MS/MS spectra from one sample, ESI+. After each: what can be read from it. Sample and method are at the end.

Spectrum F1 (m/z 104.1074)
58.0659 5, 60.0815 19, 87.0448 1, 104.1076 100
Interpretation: Best ion formula, uncertain: C5H14NO+. Confidence 0.56.
Fragment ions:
- 58.0659: C3H8N+ (C2H6O lost)
- 60.0815: C3H10N+ (C2H4O lost)
- 104.1076: C5H14NO+ precursor

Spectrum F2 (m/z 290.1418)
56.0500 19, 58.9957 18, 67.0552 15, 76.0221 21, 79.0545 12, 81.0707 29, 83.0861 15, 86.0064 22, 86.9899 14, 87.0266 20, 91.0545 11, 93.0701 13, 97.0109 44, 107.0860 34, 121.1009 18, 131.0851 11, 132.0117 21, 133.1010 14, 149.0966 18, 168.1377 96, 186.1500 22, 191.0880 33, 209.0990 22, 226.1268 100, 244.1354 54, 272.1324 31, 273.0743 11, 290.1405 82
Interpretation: Precursor loses H2O to 272.1324, CH2O2 + H2O to 226.1268. Small ions: 107.0860 C8H11+, 93.0701 C7H9+, 91.0545 C7H7+, 83.0861 C6H11+, 79.0545 C6H7+, 56.0500 C3H6N+.

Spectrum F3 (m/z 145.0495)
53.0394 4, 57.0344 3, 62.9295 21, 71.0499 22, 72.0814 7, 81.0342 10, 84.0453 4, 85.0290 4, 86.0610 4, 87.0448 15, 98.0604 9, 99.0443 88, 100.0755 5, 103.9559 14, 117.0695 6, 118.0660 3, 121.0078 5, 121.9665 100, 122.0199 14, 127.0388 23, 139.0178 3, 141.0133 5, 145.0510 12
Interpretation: The ion is C6H9O4+.

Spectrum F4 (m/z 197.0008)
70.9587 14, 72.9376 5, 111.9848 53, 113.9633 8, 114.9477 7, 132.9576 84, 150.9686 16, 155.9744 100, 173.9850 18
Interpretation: Likely inorganic or metal-containing ion. Confidence 0.80.

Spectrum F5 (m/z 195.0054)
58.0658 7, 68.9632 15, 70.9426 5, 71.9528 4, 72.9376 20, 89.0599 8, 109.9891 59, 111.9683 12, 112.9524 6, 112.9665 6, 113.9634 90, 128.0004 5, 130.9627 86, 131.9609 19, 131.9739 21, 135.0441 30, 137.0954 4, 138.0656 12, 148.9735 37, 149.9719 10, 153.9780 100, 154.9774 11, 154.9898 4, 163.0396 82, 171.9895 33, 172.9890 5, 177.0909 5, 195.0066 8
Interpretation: Likely inorganic or metal-containing ion. Confidence 0.80.

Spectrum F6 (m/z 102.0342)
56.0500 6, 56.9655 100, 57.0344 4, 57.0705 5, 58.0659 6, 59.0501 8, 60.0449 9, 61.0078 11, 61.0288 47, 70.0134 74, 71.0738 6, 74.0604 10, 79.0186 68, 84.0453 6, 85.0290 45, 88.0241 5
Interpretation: Not annotated.

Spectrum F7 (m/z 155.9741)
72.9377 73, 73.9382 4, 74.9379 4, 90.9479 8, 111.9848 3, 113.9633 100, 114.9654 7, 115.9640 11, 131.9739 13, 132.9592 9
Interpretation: Likely inorganic or metal-containing ion. Confidence 0.80.

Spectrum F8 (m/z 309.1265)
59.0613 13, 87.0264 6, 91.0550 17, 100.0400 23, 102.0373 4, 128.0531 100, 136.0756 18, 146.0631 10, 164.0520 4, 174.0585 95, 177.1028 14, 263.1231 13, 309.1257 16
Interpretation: Likely benzylpenilloic acid, CC1(C)SC(CNC(=O)Cc2ccccc2)NC1C(=O)O (C15H20N2O3S, [M+H]+). Likely class: Carboxylic acids and derivatives. Confidence 0.78.
Fragment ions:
- 59.0613: C2H7N2+
- 87.0264: C4H7S+
- 91.0550: C7H7+ benzyl/tropylium
- 100.0400: C4H6NO2+
- 128.0531: C6H10NS+
- 136.0756: C8H10NO+ (*NC(=O)Cc1ccccc1)
- 146.0631: C6H12NOS+
- 174.0585: C7H12NO2S+ (*CC1NC(C(=O)O)C(C)(C)S1)
- 177.1028: C10H13N2O+
- 309.1257: C15H21N2O3S+ precursor
Structure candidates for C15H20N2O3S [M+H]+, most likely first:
- benzylpenilloic acid, CC1(C)SC(CNC(=O)Cc2ccccc2)NC1C(=O)O (0.78)
- none of these (0.22)

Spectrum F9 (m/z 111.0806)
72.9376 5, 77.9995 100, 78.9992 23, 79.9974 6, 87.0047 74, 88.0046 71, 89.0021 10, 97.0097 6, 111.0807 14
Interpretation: Best ion formula, uncertain: C7H11O+. Possibly formed in the source. Much of the strong signal is not assigned to this ion.

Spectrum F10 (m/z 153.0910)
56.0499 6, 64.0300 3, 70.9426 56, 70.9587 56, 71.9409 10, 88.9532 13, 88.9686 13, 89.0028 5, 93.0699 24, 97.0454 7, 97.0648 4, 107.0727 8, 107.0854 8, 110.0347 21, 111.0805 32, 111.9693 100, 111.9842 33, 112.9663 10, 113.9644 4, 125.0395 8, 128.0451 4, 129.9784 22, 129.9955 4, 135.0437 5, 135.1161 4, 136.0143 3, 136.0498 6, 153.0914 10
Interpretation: The ion is C9H13O2+. Much of the strong signal is not assigned to this ion.

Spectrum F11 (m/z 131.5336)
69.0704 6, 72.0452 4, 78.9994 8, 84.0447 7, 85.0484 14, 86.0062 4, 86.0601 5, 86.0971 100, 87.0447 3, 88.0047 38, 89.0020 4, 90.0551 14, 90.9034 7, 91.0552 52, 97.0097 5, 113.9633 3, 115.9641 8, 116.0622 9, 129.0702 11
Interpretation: No annotation.

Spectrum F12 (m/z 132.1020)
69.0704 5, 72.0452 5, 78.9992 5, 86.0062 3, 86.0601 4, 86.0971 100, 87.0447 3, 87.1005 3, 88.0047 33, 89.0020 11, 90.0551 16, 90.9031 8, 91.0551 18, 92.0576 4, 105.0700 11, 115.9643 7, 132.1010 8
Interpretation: Tentatively Leucine, CC(C)CC(N)C(=O)O or a related isomer (C6H13NO2, [M+H]+). Likely class: Carboxylic acids and derivatives. Confidence 0.68.
Fragment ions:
- 69.0704: C5H9+ (CH5NO2 lost)
- 72.0452: C3H6NO+ (C3H8O lost)
- 86.0601: C4H8NO+ (C2H6O lost)
- 86.0971: C5H12N+ (CH2O2 lost)
- 90.0551: C3H8NO2+ (C3H6 lost)
- 132.1010: C6H14NO2+ precursor
Structure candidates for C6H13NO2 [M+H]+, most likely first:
- Leucine, CC(C)CC(N)C(=O)O (0.68)
- Isoleucine, CCC(C)C(N)C(=O)O (0.05)
- none of these (0.27)

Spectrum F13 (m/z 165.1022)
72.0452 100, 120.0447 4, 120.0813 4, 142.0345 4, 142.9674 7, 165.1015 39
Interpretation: Likely Fenuron, CN(C)C(=O)Nc1ccccc1 (C9H12N2O, [M+H]+). Likely class: Benzene and substituted derivatives. Confidence 0.86.
Fragment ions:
- 72.0452: C3H6NO+ (C6H7N lost)
- 165.1015: C9H13N2O+ precursor
Structure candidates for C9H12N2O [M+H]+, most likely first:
- Fenuron, CN(C)C(=O)Nc1ccccc1 (0.86)
- none of these (0.14)

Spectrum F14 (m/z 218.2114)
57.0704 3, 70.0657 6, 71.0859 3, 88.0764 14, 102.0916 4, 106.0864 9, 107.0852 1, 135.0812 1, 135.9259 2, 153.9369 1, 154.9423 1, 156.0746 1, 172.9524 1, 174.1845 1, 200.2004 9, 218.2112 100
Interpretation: [M+H]+ of C12H27NO2; best candidate, uncertain: 2-[2-hydroxyethyl(octyl)amino]ethanol, CCCCCCCCN(CCO)CCO. Confidence 0.59.
Fragment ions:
- 57.0704: C4H9+
- 70.0657: C4H8N+
- 71.0859: C5H11+
- 88.0764: C4H10NO+
- 102.0916: C5H12NO+
- 106.0864: C4H12NO2+
- 218.2112: C12H28NO2+ precursor
Structure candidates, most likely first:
- 2-[2-hydroxyethyl(octyl)amino]ethanol, CCCCCCCCN(CCO)CCO as [M+H]+ (0.59)
- Dodecanoic acid, CCCCCCCCCCCC(=O)O as [M+NH4]+ (0.07)
- none of these (0.34)

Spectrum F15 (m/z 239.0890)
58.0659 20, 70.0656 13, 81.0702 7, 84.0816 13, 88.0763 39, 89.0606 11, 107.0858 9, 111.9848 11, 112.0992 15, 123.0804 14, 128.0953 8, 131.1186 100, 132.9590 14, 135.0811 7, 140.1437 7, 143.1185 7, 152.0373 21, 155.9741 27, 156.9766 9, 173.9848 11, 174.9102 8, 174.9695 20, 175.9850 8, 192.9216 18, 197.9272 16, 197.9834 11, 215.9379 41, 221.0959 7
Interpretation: Small ions: 123.0804 C8H11O+, 107.0858 C8H11+, 81.0702 C6H9+, 70.0656 C4H8N+.

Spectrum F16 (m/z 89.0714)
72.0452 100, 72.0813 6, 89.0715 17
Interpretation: C3H9N2O+; most likely C3H8N2O as [M+H]+. No structure assigned. Confidence 0.85.
Fragment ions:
- 72.0452: C3H6NO+ (NH3 lost)
- 89.0715: C3H9N2O+ precursor
Structure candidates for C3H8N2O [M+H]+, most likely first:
- 1,1-Dimethylurea, CN(C)C(N)=O (0.07)
- alaninamide, CC(N)C(N)=O (0.04)
- beta-alaninamide, NCCC(N)=O (0.03)
- none of these (0.86)

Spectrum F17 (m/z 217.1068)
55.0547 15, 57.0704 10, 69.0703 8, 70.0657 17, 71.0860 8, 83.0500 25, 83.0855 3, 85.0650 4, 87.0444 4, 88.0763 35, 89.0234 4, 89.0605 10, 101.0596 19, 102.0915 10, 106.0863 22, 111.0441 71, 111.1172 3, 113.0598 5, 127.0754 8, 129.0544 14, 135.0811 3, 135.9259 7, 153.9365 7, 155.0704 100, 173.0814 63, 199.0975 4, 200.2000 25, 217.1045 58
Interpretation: Precursor loses C6H10O5 to 55.0547. Small ions: 173.0814 C8H13O4+, 155.0704 C8H11O3+, 127.0754 C7H11O2+, 111.0441 C6H7O2+, 106.0863 C4H12NO2+, 101.0596 C5H9O2+, 89.0605 C4H9O2+, 88.0763 C4H10NO+, 71.0860 C5H11+, 70.0657 C4H8N+, 69.0703 C5H9+, 57.0704 C4H9+, 55.0547 C4H7+. Commonly read as 70.0657 (proline immonium), though other structures fit.

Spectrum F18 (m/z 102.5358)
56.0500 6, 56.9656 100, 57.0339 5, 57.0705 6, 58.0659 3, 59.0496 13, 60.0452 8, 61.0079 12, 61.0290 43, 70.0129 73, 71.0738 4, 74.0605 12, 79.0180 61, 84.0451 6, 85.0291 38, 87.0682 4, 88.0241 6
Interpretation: No confident match or formula.

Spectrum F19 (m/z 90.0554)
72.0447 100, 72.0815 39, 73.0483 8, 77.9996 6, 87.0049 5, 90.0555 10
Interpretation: C3H8NO2+; most likely C3H7NO2 as [M+H]+. No structure assigned. Confidence 0.87.
Fragment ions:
- 72.0447: C3H6NO+ (H2O lost)
- 90.0555: C3H8NO2+ precursor
Structure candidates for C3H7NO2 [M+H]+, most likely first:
- Alanine, CC(N)C(=O)O (0.23)
- 1-amino-1-hydroxypropan-2-one, CC(=O)C(N)O (0.04)
- none of these (0.73)

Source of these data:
Study organism: Rattus norvegicus
Mass spectrometer: Thermo Q Exactive HF-X Orbitrap
Method: positive ion mode, reversed phase HSS T3
Sample metadata: material: Rat H9C2 cell line; chromatography: Reversed phase; ACQUITY UPLC HSS T3 (100 x 2.1mm,1.8um)
Project: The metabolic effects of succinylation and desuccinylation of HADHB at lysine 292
